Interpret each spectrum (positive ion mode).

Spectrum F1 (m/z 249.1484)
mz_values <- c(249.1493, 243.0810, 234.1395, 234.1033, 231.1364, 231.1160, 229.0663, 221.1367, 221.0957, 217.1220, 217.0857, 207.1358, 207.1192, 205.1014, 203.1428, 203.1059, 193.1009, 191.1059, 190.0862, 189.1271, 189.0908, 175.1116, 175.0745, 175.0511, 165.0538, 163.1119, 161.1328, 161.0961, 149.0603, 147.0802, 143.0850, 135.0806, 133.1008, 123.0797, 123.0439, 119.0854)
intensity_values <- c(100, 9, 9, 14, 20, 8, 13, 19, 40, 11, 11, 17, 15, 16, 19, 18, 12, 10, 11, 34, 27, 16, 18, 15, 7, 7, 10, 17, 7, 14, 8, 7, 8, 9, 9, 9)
annotation <- c("C15H21O3+ precursor", NA, NA, NA, NA, NA, NA, NA, NA, "C14H17O2+ (loss of CH4O)", NA, NA, NA, NA, "C14H19O+ (loss of CH2O2)", "C13H15O2+ (loss of C2H6O)", NA, "C12H15O2+ (loss of C3H6O)", NA, "C13H17O+ (loss of C2H4O2)", "C12H13O2+ (loss of C3H8O)", "C12H15O+ (loss of C3H6O2)", "C11H11O2+ (loss of C4H10O)", NA, "C9H9O3+ (loss of C6H12)", "C11H15O+ (loss of C4H6O2)", "C12H17+ (loss of C3H4O3)", "C11H13O+ (loss of C4H8O2)", "C9H9O2+", "C10H11O+", "C11H11+", "C9H11O+", "C10H13+", "C8H11O+", "C7H7O2+", "C9H11+")
Assignment: Ion formula C15H21O3+; adduct and structure open. RT 744 s.

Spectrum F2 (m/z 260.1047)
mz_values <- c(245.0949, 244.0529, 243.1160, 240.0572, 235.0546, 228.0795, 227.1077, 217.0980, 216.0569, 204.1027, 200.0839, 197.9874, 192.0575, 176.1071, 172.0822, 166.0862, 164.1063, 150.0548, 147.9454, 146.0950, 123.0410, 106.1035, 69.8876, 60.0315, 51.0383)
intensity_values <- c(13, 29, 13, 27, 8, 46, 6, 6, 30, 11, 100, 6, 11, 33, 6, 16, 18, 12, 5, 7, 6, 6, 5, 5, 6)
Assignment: Losses from the precursor: CH4O to 228.0795, C2H4O2 to 200.0839. Fragments with one fitting formula: 166.0862 C9H12NO2+. No formula scored well. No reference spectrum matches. RT 911 s.

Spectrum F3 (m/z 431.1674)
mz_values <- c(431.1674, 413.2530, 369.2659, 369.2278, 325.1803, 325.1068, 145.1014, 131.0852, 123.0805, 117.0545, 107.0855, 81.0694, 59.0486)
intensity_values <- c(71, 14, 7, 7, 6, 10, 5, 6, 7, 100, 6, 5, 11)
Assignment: Fragments with one fitting formula: 145.1014 C11H13+, 131.0852 C10H11+, 123.0805 C8H11O+, 117.0545 C5H9O3+, 107.0855 C8H11+, 81.0694 C6H9+. Ranked ion formulas (unconfirmed): C21H28NaO8+ 0.40. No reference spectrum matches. RT 711 s.

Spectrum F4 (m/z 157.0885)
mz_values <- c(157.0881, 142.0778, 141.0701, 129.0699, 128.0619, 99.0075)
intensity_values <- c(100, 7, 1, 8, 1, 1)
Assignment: Fragments with one fitting formula: 141.0701 C11H9+, 129.0699 C10H9+. No formula scored well. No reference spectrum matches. RT 887 s.

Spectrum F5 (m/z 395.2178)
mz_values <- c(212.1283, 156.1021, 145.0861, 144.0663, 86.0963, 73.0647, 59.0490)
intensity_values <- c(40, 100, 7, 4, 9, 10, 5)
annotation <- c("C11H18NO3+", "C8H14NO2+", "C7H13O3+", "C6H10NO3+", "C5H12N+", "C4H9O+", "C3H7O+")
Assignment: Tentative composition C20H31N2O6+. RT 740 s.

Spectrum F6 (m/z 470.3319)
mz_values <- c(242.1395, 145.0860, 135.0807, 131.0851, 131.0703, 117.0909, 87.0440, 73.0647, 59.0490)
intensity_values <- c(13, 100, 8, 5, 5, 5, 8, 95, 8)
annotation <- c("C12H20NO4+", "C7H13O3+", "C9H11O+", "C10H11+", "C6H11O3+", "C6H13O2+", "C4H7O2+", "C4H9O+", "C3H7O+")
Assignment: Likely formula C22H44O9 ([M+NH4]+, ion C22H48NO9+). RT 858 s.

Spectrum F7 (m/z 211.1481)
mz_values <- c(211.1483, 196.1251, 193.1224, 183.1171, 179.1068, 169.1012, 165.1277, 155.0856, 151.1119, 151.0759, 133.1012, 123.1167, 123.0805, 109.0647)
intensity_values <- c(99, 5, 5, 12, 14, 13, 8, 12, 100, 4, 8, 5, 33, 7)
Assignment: Tentative composition C16H19+. The call may need more than this one scan. RT 816 s.

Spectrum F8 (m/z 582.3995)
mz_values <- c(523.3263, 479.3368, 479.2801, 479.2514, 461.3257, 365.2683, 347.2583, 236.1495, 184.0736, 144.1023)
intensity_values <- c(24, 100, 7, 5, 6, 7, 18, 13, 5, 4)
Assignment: Losses from the precursor: C3H9N to 523.3263. Ranked ion formulas (unconfirmed): C32H56NO8+ 0.82. If C32H56NO8+: fragments: 523.3263 C29H47O8+, 479.3368 C28H47O6+, 461.3257 C28H45O5+, 365.2683 C22H37O4+, 347.2583 C22H35O3+, 236.1495 C10H22NO5+. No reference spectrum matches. RT 972 s.

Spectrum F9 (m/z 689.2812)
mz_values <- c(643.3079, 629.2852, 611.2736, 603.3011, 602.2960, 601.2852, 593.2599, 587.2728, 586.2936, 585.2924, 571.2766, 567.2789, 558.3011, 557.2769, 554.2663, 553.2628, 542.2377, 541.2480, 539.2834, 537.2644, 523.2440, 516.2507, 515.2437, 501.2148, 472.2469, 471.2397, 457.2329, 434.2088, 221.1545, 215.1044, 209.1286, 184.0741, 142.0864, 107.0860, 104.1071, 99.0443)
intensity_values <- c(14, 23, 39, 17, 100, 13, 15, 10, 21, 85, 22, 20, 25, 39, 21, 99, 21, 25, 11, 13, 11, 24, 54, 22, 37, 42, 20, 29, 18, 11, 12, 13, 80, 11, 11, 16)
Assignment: Tentative composition C36H41N4O10+. A better scan would help confirm this. RT 927 s.

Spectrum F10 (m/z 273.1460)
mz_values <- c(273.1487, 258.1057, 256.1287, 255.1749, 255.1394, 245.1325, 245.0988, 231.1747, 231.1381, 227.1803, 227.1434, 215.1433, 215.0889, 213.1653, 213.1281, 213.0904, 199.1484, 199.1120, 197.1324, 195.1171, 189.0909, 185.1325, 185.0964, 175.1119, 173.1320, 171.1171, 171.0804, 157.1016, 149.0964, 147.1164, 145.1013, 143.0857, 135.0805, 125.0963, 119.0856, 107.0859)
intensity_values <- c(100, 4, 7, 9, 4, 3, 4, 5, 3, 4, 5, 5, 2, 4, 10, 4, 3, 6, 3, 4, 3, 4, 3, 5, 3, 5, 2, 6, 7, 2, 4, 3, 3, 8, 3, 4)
annotation <- c("C17H21O3+ precursor", NA, NA, NA, NA, NA, NA, NA, "C15H19O2+ (loss of C2H2O)", NA, "C16H19O+ (loss of CH2O2)", "C15H19O+ (loss of C2H2O2)", NA, NA, "C15H17O+ (loss of C2H4O2)", "C14H13O2+ (loss of C3H8O)", "C15H19+ (loss of C2H2O3)", "C14H15O+ (loss of C3H6O2)", "C15H17+ (loss of C2H4O3)", "C15H15+ (loss of C2H6O3)", "C12H13O2+ (loss of C5H8O)", "C14H17+ (loss of C3H4O3)", "C13H13O+ (loss of C4H8O2)", "C12H15O+ (loss of C5H6O2)", "C13H17+", "C13H15+", "C12H11O+", "C12H13+", "C10H13O+", "C11H15+", "C11H13+", "C11H11+", "C9H11O+", "C8H13O+", "C9H11+", "C8H11+")
Assignment: Tentative composition C17H21O3+. RT 946 s.

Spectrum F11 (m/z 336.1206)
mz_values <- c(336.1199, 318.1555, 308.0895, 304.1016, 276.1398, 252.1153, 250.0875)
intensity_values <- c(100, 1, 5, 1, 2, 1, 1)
annotation <- c("C18H19NNaO4+ precursor", NA, "C16H15NNaO4+ (loss of C2H4)", NA, NA, "C17H16O2+•", NA)
Assignment: [M+Na]+ of C18H19NO4; best candidate, uncertain: Coumarin 314, CCOC(=O)c1cc2cc3c4c(c2oc1=O)CCCN4CCC3. RT 947 s.
Structure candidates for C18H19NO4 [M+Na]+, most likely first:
- Coumarin 314, CCOC(=O)c1cc2cc3c4c(c2oc1=O)CCCN4CCC3 (69%)
- CCOC(=O)c1c(-c2ccccc2)c(C(C)=O)c(=O)n(C)c1C (4%)
- diethyl 2-[(naphthalen-1-ylamino)methylidene]propanedioate, CCOC(=O)C(=CNc1cccc2ccccc12)C(=O)OCC (4%)
- CCOC(=O)C1C2CCC(CC2=O)C12C(=O)Nc1ccccc12 (4%)
- ethyl 2-(2-ethoxycarbonylanilino)benzoate, CCOC(=O)c1ccccc1Nc1ccccc1C(=O)OCC (3%)
- something else (16%)

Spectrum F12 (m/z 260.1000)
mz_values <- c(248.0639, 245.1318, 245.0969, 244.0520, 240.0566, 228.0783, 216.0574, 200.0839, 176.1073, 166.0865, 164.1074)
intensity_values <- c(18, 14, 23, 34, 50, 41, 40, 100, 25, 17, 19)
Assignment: Fragments with one fitting formula: 166.0865 C9H12NO2+, 164.1074 C10H14NO+. No formula scored well. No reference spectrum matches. RT 907 s.

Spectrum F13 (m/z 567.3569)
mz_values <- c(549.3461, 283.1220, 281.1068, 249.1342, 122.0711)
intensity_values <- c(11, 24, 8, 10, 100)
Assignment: Losses from the precursor: H2O to 549.3461. Fragments with one fitting formula: 122.0711 C6H8N3+. No formula scored well. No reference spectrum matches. RT 858 s.

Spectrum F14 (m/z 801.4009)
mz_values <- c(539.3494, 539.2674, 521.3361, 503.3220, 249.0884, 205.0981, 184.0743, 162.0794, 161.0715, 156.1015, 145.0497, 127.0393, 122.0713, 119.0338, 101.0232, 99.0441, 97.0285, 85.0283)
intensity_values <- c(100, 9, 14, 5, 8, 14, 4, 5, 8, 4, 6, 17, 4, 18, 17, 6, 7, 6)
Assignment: Fragments with one fitting formula: 145.0497 C6H9O4+, 127.0393 C6H7O3+, 119.0338 C4H7O4+, 101.0232 C4H5O3+, 99.0441 C5H7O2+, 97.0285 C5H5O2+, 85.0283 C4H5O2+. No formula scored well. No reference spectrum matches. RT 769 s.

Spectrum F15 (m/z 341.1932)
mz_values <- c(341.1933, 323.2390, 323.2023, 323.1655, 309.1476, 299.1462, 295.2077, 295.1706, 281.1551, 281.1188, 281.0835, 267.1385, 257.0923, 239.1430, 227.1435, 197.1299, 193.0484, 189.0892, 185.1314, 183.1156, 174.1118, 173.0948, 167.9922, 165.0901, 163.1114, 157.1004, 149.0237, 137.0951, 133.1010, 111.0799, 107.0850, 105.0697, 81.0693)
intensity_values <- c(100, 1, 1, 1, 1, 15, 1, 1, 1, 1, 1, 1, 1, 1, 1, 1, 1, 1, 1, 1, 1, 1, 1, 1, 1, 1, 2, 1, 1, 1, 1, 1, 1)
annotation <- c("C16H30NaO6+ precursor", NA, NA, NA, NA, "C13H24NaO6+ (loss of C3H6)", NA, NA, NA, NA, NA, NA, NA, NA, NA, NA, NA, NA, NA, NA, NA, NA, NA, "C10H13O2+", "C11H15O+", "C12H13+", NA, "C9H13O+", "C10H13+", "C7H11O+", "C8H11+", "C8H9+", "C6H9+")
Assignment: Tentative composition C16H30NaO6+. RT 914 s.

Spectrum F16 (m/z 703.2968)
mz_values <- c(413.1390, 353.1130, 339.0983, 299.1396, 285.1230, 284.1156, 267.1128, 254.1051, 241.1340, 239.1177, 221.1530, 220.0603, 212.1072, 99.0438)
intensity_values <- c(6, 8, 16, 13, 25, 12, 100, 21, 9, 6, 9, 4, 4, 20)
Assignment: Fragments with one fitting formula: 99.0438 C5H7O2+. Ranked ion formulas (unconfirmed): C37H43N4O10+ 0.12. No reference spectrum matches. RT 974 s.

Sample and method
Source given for the study: environmental samples
Acquired on: Q Exactive
Study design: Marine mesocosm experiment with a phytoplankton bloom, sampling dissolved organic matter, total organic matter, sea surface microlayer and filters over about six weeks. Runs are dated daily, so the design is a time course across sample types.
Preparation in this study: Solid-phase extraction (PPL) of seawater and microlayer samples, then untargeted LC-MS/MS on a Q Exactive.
Extract: solid-phase extraction (PPL)
Setting: seaspray mesocosm
Material: total organic matter
Dataset: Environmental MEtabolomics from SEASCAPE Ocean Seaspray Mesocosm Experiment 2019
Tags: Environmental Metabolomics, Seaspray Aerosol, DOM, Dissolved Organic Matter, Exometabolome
